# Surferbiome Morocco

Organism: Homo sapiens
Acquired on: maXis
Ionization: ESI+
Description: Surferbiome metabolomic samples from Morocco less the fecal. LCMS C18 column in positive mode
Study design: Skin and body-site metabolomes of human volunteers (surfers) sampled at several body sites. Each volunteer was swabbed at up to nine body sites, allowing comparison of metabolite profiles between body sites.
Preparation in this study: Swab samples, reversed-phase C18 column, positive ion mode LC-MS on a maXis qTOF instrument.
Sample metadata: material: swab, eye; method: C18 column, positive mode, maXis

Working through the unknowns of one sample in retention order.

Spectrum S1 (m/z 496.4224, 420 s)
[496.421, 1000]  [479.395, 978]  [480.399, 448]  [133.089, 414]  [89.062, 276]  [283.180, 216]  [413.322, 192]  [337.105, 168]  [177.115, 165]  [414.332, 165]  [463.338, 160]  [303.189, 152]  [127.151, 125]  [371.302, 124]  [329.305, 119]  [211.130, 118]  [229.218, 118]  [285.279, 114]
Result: Tentative composition C26H58NO7+.

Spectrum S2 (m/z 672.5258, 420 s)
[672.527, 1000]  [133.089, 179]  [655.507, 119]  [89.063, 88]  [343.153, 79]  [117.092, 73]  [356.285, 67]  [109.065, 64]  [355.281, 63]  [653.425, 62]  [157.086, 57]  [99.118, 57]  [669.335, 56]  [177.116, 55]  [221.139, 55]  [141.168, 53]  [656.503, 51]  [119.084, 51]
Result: Fragments with one fitting formula: 99.118 C7H15+.

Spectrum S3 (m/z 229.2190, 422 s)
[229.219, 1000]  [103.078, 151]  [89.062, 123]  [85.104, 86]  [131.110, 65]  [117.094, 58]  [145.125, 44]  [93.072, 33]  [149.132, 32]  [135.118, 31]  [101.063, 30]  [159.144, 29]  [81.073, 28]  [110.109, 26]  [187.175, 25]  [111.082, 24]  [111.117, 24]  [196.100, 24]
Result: C14H29O2+; most likely C14H28O2 as [M+H]+. No structure assigned.

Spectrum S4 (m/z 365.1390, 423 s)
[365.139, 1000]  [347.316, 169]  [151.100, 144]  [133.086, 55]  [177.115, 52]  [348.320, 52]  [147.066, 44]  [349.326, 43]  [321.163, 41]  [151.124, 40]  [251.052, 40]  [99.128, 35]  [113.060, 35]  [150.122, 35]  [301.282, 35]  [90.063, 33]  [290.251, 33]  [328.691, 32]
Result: Ion formula C20H22NaO5+; adduct and structure open. This ion alone may not settle the call.

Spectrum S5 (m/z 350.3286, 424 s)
[151.099, 1000](C6H15O4+)  [333.303, 971](C19H41O4+)  [133.089, 344]  [334.304, 278]  [335.297, 254]  [89.061, 242]  [311.294, 229]  [326.191, 120]  [220.094, 119]  [221.189, 113]  [298.260, 107]  [346.705, 105]  [95.089, 103]  [109.104, 103]  [158.119, 103](C8H16NO2+)  [114.138, 100]  [139.118, 100]  [152.103, 100]
Result: [M+NH4]+ of C19H40O4; a weak lead is 2-[2-(2-tridecoxyethoxy)ethoxy]ethanol, CCCCCCCCCCCCCOCCOCCOCCO or something close to it.
Structure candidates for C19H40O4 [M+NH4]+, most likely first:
- 2-[2-(2-tridecoxyethoxy)ethoxy]ethanol, CCCCCCCCCCCCCOCCOCCOCCO: 51%
- 2-[2-(2-tridecan-2-yloxyethoxy)ethoxy]ethanol, CCCCCCCCCCCC(C)OCCOCCOCCO: 4%
- none of these: 45%

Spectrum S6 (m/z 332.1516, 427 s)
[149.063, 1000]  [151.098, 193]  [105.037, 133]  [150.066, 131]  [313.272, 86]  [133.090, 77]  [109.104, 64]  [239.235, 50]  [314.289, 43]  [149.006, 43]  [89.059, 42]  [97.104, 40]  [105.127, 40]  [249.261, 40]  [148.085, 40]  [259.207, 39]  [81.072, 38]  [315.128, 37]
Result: Tentative composition C18H22NO5+. Much of the strong signal is not assigned to this ion.

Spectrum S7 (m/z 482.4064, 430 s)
[465.380, 1000](C25H53O7+)  [482.411, 507](C25H56NO7+ precursor)  [283.176, 211](C12H27O7+)  [89.063, 181]  [466.384, 170]  [133.089, 150]  [479.397, 131]  [183.136, 129]  [177.116, 122]  [111.084, 104]  [315.287, 98]  [237.224, 95](C16H29O+)  [191.130, 92](C9H19O4+)  [221.143, 83]  [362.217, 83]  [467.386, 83]  [111.123, 82]  [183.212, 82](C13H27+)
Result: C25H56NO7+; most likely C25H52O7 as [M+NH4]+. No structure assigned. This scan alone may not settle the call.
Structure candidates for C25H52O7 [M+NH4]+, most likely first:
- CCCCCCCCCCCCCOCCOCCOCCOCCOCCOCCO: 24%
- CC(C)CCCCCCCCCCOCCOCCOCCOCCOCCOCCO: 11%
- none of these: 65%

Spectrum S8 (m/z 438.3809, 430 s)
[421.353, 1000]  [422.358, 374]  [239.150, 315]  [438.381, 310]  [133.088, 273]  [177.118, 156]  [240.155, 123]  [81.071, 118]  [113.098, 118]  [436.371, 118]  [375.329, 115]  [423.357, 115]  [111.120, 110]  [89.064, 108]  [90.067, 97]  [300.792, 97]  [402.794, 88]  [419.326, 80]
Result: Neutral losses: NH3 to 421.353. Fragments with one fitting formula: 111.120 C8H15+, 81.071 C6H9+.

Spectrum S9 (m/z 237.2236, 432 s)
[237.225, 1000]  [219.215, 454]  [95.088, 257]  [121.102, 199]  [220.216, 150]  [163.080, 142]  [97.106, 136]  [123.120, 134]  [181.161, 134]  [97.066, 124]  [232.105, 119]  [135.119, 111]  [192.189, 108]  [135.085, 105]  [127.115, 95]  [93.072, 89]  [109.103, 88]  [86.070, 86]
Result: Tentatively the lipid FA 16:1 (C16H30O2, [M+H-H2O]+).

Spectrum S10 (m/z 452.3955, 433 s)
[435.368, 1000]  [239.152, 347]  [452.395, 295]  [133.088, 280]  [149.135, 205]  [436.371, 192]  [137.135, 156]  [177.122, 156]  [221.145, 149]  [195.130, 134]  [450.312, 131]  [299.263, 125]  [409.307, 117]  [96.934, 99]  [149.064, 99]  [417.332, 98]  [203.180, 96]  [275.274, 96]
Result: Neutral losses: NH3 to 435.368. Fragments with one fitting formula: 149.135 C11H17+, 137.135 C10H17+.

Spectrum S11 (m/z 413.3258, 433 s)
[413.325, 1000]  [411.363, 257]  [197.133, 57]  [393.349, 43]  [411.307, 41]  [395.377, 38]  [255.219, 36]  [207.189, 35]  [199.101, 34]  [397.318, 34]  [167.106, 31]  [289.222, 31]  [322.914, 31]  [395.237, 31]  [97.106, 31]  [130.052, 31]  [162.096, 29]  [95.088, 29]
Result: Unknown.

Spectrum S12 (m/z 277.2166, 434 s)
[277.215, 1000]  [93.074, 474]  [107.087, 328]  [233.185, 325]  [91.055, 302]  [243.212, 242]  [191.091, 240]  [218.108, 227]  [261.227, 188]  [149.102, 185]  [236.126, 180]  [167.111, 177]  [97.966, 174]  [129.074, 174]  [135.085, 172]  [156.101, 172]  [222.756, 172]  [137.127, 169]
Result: Ion formula C16H30NaO2+; adduct and structure open. This ion alone may not settle the call. Much of the strong signal is not assigned to this ion.

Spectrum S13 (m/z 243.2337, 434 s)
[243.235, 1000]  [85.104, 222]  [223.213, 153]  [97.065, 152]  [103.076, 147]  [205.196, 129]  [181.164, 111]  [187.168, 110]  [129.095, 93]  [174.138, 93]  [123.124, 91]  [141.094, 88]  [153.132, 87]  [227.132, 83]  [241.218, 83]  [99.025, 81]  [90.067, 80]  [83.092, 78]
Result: Tentative composition C15H31O2+.

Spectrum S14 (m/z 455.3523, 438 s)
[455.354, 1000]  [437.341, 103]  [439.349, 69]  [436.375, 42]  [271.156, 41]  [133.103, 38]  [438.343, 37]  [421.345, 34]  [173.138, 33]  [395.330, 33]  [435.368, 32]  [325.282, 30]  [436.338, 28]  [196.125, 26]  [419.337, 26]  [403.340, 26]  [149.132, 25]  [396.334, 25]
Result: Tentative composition C30H47O3+. This scan alone may not settle the call.

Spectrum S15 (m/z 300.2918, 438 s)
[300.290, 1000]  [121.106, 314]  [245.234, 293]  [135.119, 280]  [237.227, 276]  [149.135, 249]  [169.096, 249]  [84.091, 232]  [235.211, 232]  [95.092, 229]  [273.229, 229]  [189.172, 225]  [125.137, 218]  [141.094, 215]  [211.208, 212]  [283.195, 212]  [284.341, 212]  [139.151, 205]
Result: Tentative composition C18H38NO2+. Much of the strong signal is not assigned to this ion.

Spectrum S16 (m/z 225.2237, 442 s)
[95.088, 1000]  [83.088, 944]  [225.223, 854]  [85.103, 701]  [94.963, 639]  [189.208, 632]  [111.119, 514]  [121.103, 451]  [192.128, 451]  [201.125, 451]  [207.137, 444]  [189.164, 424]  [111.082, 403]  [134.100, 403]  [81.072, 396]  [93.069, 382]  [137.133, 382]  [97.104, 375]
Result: Ion formula C15H29O+; adduct and structure open. This scan alone may not settle the call. Much of the strong signal is not assigned to this ion.

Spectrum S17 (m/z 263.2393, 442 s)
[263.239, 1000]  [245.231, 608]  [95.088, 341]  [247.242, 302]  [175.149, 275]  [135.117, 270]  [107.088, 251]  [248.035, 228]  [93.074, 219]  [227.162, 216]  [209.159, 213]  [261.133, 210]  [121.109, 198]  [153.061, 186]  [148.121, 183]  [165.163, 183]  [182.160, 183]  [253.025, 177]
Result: Ion formula C18H31O+; adduct and structure open.

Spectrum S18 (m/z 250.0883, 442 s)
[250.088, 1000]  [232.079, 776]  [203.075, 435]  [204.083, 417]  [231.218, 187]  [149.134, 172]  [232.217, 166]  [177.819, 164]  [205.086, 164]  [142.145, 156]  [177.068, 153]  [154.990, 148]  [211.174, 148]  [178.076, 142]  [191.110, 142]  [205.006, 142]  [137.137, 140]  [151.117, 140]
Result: C16H12NO2+; most likely C16H11NO2 as [M+H]+. No structure assigned.

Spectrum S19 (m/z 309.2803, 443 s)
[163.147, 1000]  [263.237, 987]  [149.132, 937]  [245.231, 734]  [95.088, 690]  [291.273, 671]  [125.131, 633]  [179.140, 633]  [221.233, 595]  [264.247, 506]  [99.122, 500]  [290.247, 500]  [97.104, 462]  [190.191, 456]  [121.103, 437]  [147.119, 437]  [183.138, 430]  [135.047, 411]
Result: Ion formula C20H37O2+; adduct and structure open.

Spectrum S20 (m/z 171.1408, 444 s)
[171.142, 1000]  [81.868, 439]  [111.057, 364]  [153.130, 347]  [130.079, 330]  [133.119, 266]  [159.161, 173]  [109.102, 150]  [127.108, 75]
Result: Neutral losses: H2O to 153.130. Fragments with one fitting formula: 109.102 C8H13+.

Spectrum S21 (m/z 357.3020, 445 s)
[265.256, 1000](C18H33O+)  [339.290, 443](C21H39O3+)  [163.079, 402]  [247.243, 383](C18H31+)  [355.284, 319]  [357.303, 254](C21H41O4+ precursor)  [266.258, 178]  [135.117, 167](C10H15+)  [118.088, 163]  [109.104, 160](C8H13+)  [121.106, 151]  [111.119, 145](C8H15+)  [340.292, 137]  [165.164, 107](C12H21+)  [95.087, 105](C7H11+)  [248.247, 101]  [123.117, 97](C9H15+)  [149.135, 93](C11H17+)
Result: Tentatively the lipid MG 18:1 (C21H40O4, [M+H]+).

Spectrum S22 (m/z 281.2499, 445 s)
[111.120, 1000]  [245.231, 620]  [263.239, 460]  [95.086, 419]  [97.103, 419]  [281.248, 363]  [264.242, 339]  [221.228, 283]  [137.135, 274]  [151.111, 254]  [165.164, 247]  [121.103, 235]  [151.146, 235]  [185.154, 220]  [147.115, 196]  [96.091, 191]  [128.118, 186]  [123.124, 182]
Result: Ion formula C18H33O2+; adduct and structure open.

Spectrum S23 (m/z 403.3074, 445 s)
[171.140, 1000](C10H19O2+)  [163.076, 111](C10H11O2+)  [172.146, 108]  [164.111, 95]  [149.026, 77]  [164.157, 77]  [111.044, 72](C6H7O2+)  [246.189, 69]  [93.034, 66](C6H5O+)  [243.176, 65]  [95.089, 64]  [389.171, 64]  [249.723, 60]  [337.225, 60]  [105.138, 59]  [126.097, 59]  [127.111, 59](C8H15O+)  [91.058, 58]
Result: [M+H]+ of C22H42O6; a weak lead is Triethylene glycol bis(2-ethylhexanoate), CCCCC(CC)C(=O)OCCOCCOCCOC(=O)C(CC)CCCC or something close to it.
Structure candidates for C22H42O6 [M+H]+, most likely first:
- Triethylene glycol bis(2-ethylhexanoate), CCCCC(CC)C(=O)OCCOCCOCCOC(=O)C(CC)CCCC: 16%
- none of these: 84%

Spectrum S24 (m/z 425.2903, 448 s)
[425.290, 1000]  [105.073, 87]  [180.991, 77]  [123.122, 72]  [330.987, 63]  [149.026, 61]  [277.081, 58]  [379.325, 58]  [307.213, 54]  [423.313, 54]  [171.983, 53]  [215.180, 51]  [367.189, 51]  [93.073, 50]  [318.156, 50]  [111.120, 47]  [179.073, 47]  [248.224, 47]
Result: Ion formula C22H42NaO6+; adduct and structure open. This ion alone may not settle the call.

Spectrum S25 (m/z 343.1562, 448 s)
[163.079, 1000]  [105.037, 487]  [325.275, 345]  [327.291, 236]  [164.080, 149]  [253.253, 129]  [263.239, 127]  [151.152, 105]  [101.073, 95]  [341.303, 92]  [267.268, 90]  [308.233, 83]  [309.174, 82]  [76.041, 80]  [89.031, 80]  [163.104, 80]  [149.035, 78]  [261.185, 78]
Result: Tentative composition C20H23O5+. Much of the strong signal is not assigned to this ion.
